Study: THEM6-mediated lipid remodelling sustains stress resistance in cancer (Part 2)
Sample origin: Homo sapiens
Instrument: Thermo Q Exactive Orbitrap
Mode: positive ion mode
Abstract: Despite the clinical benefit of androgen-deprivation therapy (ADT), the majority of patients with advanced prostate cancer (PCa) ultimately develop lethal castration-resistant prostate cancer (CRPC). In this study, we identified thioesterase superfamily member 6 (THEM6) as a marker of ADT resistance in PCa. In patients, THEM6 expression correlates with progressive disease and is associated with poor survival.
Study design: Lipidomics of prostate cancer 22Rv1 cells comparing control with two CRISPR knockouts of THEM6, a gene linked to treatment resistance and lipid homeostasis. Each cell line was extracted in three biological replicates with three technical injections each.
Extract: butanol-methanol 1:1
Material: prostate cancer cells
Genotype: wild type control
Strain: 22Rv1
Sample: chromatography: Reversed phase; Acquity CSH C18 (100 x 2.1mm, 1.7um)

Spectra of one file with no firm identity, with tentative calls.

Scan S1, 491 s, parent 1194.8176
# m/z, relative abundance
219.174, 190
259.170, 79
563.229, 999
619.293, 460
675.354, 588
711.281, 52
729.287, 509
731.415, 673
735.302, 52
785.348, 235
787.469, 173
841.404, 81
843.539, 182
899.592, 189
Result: Tentative composition C73H112NO12+.

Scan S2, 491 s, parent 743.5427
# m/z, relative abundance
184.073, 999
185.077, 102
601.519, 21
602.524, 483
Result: Ion formula C41H77NO8P+; adduct and structure open. Likely class: Glycerophospholipids. What was isolated is the M+1 isotope of that ion. Confidence 0.96.

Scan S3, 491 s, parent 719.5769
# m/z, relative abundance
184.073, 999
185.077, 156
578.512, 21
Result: Likely the lipid PC O-32:1 (C40H80NO7P, [M+H]+). What was isolated is the M+1 isotope of that ion. Confidence 0.70.

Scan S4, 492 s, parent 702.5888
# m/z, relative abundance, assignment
59.049, 57, C3H7O+
83.914, 49, 
138.097, 58, 
197.788, 50, 
200.768, 44, 
266.284, 62, C18H36N+
284.295, 109, C18H38NO+
302.306, 66, C18H40NO2+
316.906, 50, 
322.742, 52, 
522.525, 999, C34H68NO2+
540.532, 277, 
Result: Likely the lipid HexCer 34:0;O2 (C40H79NO8, [M+H]+). Confidence 0.72.

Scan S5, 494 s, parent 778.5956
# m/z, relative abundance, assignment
184.074, 999, C5H15NO4P+
593.542, 29, 
778.587, 28, C42H85NO9P+ (precursor)
Result: Likely the lipid PS O-36:0 (C42H84NO9P, [M+H]+). Confidence 0.72.

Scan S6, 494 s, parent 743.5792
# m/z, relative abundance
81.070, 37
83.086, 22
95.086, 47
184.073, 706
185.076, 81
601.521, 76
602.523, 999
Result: Tentative composition C42H81NO7P+. What was isolated is the M+1 isotope of that ion.

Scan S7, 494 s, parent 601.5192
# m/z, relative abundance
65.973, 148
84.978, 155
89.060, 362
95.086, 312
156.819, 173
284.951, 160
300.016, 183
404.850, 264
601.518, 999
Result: Tentative composition C39H69O4+.

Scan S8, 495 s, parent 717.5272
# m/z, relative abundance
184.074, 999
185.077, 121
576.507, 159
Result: Ion formula C39H75NO8P+; adduct and structure open. Likely class: Glycerophospholipids. What was isolated is the M+1 isotope of that ion. Confidence 0.97.
